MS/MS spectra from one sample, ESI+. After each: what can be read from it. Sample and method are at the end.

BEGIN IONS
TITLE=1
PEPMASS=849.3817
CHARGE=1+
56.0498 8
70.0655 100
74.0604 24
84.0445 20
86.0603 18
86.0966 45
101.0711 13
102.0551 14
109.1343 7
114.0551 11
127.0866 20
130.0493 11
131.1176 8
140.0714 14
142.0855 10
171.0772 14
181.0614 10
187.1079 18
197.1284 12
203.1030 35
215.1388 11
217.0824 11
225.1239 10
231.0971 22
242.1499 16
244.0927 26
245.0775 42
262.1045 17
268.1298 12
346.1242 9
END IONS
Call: Small ions: 140.0714 C7H10NO2+, 127.0866 C6H11N2O+, 114.0551 C5H8NO2+, 102.0551 C4H8NO2+, 101.0711 C4H9N2O+, 86.0966 C5H12N+, 86.0603 C4H8NO+, 84.0445 C4H6NO+, 74.0604 C3H8NO+, 70.0655 C4H8N+, 56.0498 C3H6N+. Often a marker: 86.0966 (leucine or isoleucine immonium), 84.0445 (glutamate or glutamine fragment), 70.0655 (proline immonium); isomers are possible. No formula scored well. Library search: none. It comes off at 102 s.

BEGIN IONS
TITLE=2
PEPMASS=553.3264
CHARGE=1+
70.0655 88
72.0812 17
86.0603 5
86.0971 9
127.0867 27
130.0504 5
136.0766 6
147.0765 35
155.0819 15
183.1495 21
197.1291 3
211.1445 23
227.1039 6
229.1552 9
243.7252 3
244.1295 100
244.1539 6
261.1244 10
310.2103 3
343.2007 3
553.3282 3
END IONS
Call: Small ions: 155.0819 C7H11N2O2+, 147.0765 C5H11N2O3+, 130.0504 C5H8NO3+, 127.0867 C6H11N2O+, 86.0971 C5H12N+, 72.0812 C4H10N+, 70.0655 C4H8N+. Often a marker: 70.0655 (proline immonium); isomers are possible. No formula scored well. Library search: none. It comes off at 152 s.

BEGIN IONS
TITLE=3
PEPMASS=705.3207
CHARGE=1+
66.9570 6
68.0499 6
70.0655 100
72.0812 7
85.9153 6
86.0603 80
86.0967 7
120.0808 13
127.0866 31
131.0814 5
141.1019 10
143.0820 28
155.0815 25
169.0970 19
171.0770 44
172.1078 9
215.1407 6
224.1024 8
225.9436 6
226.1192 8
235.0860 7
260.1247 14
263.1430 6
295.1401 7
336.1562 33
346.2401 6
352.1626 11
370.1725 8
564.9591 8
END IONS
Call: Small ions: 172.1078 C7H14N3O2+, 171.0770 C7H11N2O3+, 169.0970 C8H13N2O2+, 155.0815 C7H11N2O2+, 143.0820 C6H11N2O2+, 131.0814 C5H11N2O2+, 127.0866 C6H11N2O+, 120.0808 C8H10N+, 86.0967 C5H12N+, 86.0603 C4H8NO+, 72.0812 C4H10N+, 70.0655 C4H8N+, 68.0499 C4H6N+. Often a marker: 70.0655 (proline immonium); isomers are possible. No formula scored well. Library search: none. It comes off at 187 s.

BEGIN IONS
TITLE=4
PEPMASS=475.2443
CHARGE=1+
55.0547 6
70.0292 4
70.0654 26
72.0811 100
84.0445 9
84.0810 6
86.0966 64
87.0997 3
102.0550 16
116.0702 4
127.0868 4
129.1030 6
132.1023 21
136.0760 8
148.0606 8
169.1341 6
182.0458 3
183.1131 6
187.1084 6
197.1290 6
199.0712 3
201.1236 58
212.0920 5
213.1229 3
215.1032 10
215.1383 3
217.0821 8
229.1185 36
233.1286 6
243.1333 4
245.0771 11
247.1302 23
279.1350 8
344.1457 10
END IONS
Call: Small ions: 169.1341 C9H17N2O+, 148.0606 C5H10NO4+, 136.0760 C8H10NO+, 132.1023 C6H14NO2+, 129.1030 C6H13N2O+, 102.0550 C4H8NO2+, 86.0966 C5H12N+, 84.0810 C5H10N+, 84.0445 C4H6NO+, 72.0811 C4H10N+, 70.0654 C4H8N+, 55.0547 C4H7+. Often a marker: 86.0966 (leucine or isoleucine immonium), 70.0654 (proline immonium); isomers are possible. Ranked ion formulas (unconfirmed): C25H35N2O7+, score 0.43. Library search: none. It comes off at 121 s.

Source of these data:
Species: Bacteroides thetaiotaomicron
MS platform: Q Exactive
Preparation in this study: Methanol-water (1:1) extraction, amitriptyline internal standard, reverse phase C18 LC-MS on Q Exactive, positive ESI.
This injection: material: culture supernatant; time: 24 h; setting: anaerobic; extract: methanol-water (1:1); method: C18 reverse phase, positive ESI, Q Exactive; strain: VPI-5482; dose: 100 uL; medium: diluted BHI; treatment: none (BHI only)
Study: Bacteroides thetaiotaomicron
